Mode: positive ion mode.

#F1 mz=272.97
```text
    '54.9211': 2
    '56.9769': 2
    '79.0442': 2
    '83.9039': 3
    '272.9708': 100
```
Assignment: Likely inorganic or metal-containing ion. Confidence 0.65. Retention time: 2424 s.

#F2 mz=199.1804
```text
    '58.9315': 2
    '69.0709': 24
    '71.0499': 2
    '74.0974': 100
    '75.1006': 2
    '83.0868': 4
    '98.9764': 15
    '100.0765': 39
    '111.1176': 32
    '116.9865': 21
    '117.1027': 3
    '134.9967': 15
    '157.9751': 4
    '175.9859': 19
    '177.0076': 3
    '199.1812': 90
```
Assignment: Fragments with one fitting formula: 111.1176 C8H15+, 100.0765 C5H10NO+. Formula: undetermined. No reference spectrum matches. Retention time: 2319 s.

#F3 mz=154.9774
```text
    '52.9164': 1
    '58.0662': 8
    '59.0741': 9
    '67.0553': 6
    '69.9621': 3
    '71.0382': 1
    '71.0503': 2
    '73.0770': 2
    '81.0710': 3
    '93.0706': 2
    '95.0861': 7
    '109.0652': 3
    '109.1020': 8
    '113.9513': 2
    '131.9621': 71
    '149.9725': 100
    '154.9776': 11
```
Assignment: Formula: undetermined. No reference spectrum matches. Retention time: 2416 s.

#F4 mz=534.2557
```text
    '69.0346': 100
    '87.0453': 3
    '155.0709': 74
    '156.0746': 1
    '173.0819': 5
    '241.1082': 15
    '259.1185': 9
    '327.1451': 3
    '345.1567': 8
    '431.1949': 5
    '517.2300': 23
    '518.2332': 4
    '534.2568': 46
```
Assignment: Fragments with one fitting formula: 155.0709 C8H11O3+. Formula: undetermined. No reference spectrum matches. Retention time: 2427 s.

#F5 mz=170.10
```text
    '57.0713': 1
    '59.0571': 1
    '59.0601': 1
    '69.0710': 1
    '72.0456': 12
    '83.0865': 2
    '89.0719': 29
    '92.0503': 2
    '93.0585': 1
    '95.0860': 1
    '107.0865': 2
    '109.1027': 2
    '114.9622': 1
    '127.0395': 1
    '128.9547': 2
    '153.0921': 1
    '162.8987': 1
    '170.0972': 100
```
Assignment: Fragments with one fitting formula: 107.0865 C8H11+, 83.0865 C6H11+. Formula: undetermined. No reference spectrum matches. Retention time: 2353 s.

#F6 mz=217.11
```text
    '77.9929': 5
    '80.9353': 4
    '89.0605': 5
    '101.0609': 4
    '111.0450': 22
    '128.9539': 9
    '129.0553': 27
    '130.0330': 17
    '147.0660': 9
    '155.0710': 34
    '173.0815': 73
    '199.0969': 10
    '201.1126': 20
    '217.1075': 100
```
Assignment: Formula: undetermined. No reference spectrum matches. Retention time: 2392 s.

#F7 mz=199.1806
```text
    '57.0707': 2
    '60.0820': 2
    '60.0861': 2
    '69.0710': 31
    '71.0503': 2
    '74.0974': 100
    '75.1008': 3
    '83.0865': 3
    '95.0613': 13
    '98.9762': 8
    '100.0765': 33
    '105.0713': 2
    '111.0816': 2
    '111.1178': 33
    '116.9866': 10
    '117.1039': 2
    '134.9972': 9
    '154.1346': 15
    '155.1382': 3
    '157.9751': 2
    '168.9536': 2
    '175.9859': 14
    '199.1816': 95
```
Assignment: Fragments with one fitting formula: 154.1346 C8H16N3+, 111.1178 C8H15+, 100.0765 C5H10NO+. Formula: undetermined. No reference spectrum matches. Retention time: 2418 s.

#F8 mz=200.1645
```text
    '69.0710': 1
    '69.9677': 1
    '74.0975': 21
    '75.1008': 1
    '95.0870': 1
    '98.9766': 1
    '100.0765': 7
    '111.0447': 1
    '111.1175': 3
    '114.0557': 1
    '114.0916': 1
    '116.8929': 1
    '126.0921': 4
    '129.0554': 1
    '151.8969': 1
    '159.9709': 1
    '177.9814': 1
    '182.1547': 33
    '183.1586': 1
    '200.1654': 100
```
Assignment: Fragments with one fitting formula: 126.0921 C7H12NO+, 111.1175 C8H15+, 100.0765 C5H10NO+. Formula: undetermined. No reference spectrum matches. Retention time: 2427 s.

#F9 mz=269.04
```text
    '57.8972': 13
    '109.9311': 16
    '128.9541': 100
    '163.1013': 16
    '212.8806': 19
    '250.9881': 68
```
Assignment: Likely inorganic or metal-containing ion. Confidence 0.65. Retention time: 2388 s.

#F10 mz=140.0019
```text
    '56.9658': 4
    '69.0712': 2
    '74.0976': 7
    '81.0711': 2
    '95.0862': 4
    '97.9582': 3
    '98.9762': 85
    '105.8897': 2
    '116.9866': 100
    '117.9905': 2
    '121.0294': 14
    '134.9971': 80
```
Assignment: Likely inorganic or metal-containing ion. Confidence 0.80. Retention time: 2358 s.

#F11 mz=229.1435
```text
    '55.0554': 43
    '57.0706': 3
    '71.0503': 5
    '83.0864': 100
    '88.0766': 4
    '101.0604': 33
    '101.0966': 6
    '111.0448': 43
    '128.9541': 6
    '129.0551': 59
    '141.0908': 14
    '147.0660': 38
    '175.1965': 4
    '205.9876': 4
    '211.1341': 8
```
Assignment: Fragments with one fitting formula: 147.0660 C6H11O4+, 129.0551 C6H9O3+, 111.0448 C6H7O2+, 101.0966 C6H13O+, 101.0604 C5H9O2+, 83.0864 C6H11+. Formula: undetermined. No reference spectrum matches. Retention time: 2329 s.

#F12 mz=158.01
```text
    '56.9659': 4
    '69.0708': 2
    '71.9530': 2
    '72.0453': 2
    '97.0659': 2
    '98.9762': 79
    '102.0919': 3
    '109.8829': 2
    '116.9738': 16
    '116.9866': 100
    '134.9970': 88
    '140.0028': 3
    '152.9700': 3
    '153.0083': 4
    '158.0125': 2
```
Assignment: Likely inorganic or metal-containing ion. Confidence 0.80. Retention time: 2387 s.

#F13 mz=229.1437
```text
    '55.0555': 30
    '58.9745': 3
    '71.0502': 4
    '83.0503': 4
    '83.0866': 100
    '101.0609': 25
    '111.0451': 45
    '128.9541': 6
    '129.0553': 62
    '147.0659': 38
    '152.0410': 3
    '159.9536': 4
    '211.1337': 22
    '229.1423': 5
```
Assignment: Fragments with one fitting formula: 147.0659 C6H11O4+, 129.0553 C6H9O3+, 111.0451 C6H7O2+. Formula: undetermined. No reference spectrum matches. Retention time: 2420 s.

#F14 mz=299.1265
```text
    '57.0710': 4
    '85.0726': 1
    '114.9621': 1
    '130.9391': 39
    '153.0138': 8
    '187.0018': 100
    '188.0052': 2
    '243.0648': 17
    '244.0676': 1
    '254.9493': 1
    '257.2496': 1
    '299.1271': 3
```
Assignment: Formula: undetermined. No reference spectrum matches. Retention time: 2327 s.

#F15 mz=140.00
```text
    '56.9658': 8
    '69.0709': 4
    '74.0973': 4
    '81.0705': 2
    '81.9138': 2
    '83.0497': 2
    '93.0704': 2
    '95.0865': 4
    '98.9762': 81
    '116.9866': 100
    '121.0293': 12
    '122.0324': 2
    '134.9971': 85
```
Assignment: Likely inorganic or metal-containing ion. Confidence 0.80. Retention time: 2347 s.

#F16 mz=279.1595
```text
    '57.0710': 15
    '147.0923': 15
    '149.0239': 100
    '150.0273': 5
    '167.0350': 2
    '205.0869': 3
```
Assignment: Fragments with one fitting formula: 147.0923 C9H11N2+. Formula: undetermined. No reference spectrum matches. Retention time: 2428 s.

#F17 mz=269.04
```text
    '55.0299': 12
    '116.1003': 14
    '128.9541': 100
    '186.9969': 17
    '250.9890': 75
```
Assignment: Likely inorganic or metal-containing ion. Confidence 0.65. Retention time: 2325 s.

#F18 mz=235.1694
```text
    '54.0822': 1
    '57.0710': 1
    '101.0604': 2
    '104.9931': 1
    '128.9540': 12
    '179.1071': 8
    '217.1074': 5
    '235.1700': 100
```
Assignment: Fragments with one fitting formula: 101.0604 C5H9O2+. Formula: undetermined. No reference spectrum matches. Retention time: 2328 s.

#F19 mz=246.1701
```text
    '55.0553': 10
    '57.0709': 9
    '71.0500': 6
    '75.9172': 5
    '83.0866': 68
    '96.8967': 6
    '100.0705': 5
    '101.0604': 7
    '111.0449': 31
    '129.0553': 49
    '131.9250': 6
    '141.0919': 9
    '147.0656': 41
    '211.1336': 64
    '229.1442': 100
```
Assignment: Fragments with one fitting formula: 141.0919 C8H13O2+, 129.0553 C6H9O3+, 101.0604 C5H9O2+, 71.0500 C4H7O+. Formula: undetermined. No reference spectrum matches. Retention time: 2311 s.

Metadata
MS platform: Q Exactive
Preparation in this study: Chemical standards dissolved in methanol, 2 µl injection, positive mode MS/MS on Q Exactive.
Extract: methanol
Method: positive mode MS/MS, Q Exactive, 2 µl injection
Run type: standard
Material: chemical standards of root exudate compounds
Dataset: Library of exudate compounds
